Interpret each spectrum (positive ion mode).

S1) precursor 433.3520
strong (>30%): 57.0706 [C4H9+] 67.0549 [C5H7+] 81.0704 [C6H9+] 93.0702 [C7H9+] 95.0858 [C7H11+] 361.3097 [C24H41O2+] 379.3203 [C24H43O3+]
medium (5-30%): 55.0550 [C4H7+] 69.0706 [C5H9+] 71.0861 [C5H11+] 79.0549 [C6H7+] 83.0860 [C6H11+] 91.0546 [C7H7+] 97.0651 [C6H9O+] 97.1016 [C7H13+] 105.0702 [C8H9+] 107.0859 [C8H11+] 109.1014 [C8H13+] 119.0858 [C9H11+] 121.1014 [C9H13+] 135.1170 [C10H15+] 163.1484 [C12H19+] 231.1595 [C12H23O4+] 343.2984
weak (<5%): 51.0570 73.0454
Ion C24H49O6+, likely [M+H]+ of C24H48O6; structure open. tR 5.6 min.
Ranked candidates for C24H48O6 [M+H]+: CCCCCCCC(O)C(O)CCC(O)C(O)CCCCCCCCCCC(=O)O (in silico) (0.06); Tetrasclerol F, CCCCCCCCCC(O)C(O)CCC(O)C(O)CCCCCCCCC(=O)O (0.04); not listed (0.90)

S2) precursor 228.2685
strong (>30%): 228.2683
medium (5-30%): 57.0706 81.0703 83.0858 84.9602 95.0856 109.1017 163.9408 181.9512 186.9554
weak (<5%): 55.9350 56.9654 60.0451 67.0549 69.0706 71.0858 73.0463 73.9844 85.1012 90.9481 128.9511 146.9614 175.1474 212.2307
Ion formula C15H34N+; adduct and structure open. tR 5.8 min.

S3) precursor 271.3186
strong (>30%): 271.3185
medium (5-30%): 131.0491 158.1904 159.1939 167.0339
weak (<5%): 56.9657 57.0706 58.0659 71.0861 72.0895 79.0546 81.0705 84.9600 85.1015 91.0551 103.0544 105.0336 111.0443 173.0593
Small ions: 71.0861 C5H11+, 58.0659 C3H8N+, 57.0706 C4H9+. No confident formula. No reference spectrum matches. tR 6.1 min.

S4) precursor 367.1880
strong (>30%): 219.0990 [C11H16NaO3+] 367.1870 [C21H28NaO4+ precursor]
Tentative composition C21H28NaO4+. tR 6.1 min.

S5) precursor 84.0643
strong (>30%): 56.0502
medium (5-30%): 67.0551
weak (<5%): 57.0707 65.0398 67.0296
No confident formula. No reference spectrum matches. tR 6.3 min.

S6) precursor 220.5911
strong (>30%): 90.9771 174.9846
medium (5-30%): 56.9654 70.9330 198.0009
Likely inorganic or metal-containing ion. tR 6.4 min.

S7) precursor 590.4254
strong (>30%): 71.0861 [C5H11+] 89.0601 133.0860 291.2317 [C19H31O2+] 573.3983
medium (5-30%): 57.0705 [C4H9+] 85.1015 [C6H13+] 87.0444 [C4H7O2+] 91.0548 [C7H7+] 93.0704 [C7H9+] 121.0648 [C8H9O+] 147.0803 [C10H11O+] 165.0914 [C10H13O2+] 177.1122 209.1169 [C12H17O3+] 247.2057 [C17H27O+] 273.2207 [C19H29O+] 335.2581 447.2570
weak (<5%): 135.0809 [C9H11O+] 149.0961 [C10H13O+] 191.1066 221.1394 432.0290 484.2744 485.3428 529.3703
Tentatively CCCCCCCCCc1ccc(OCCOCCOCCOCCOCCOCCOCCOCCO)cc1 or a related isomer (C31H56O9, [M+NH4]+). Class: Phenol ethers. tR 7.0 min.
Ranked candidates for C31H56O9 [M+NH4]+: CCCCCCCCCc1ccc(OCCOCCOCCOCCOCCOCCOCCOCCO)cc1 (0.42); CCCCCCC(C)(C)c1ccc(OCCOCCOCCOCCOCCOCCOCCOCCO)cc1 (0.07); CCC(C)CCC(CC)c1ccc(OCCOCCOCCOCCOCCOCCOCCOCCO)cc1 (0.03); not listed (0.48)

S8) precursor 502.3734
strong (>30%): 57.0706 [C4H9+] 71.0862 [C5H11+] 85.1015 [C6H13+] 89.0601 121.0649 [C8H9O+] 133.0862 165.0904 359.2054 485.3463 [C27H49O7+]
medium (5-30%): 91.0547 [C7H7+] 93.0704 [C7H9+] 95.0497 [C6H7O+] 135.0807 [C9H11O+] 147.0805 [C10H11O+] 177.1119 177.1268 193.2140 209.1170 [C12H17O3+] 247.2059 [C17H27O+] 291.2313 415.1819 433.1937
weak (<5%): 61.9532 155.0312 364.7014
Tentatively CCCCCCCCCc1ccc(OCCOCCOCCOCCOCCOCCO)cc1 or a related isomer (C27H48O7, [M+NH4]+). Class: Benzene and substituted derivatives. tR 7.0 min.
Ranked candidates for C27H48O7 [M+NH4]+: CCCCCCC(C)(C)c1ccc(OCCOCCOCCOCCOCCOCCO)cc1 (0.21); CCCCCCCCCc1ccc(OCCOCCOCCOCCOCCOCCO)cc1 (0.14); not listed (0.65)

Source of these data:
Instrument: Q Exactive Plus
Preparation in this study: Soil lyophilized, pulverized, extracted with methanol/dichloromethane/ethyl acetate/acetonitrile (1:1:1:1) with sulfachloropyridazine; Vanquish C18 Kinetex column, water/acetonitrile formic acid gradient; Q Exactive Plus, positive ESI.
Material: backyard soil
Extract: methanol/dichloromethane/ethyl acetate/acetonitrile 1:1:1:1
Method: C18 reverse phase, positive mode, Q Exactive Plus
State: PA
Setting: city: Etters
Data set: Universtiy of Oklahoma USA soils 2019
MassIVE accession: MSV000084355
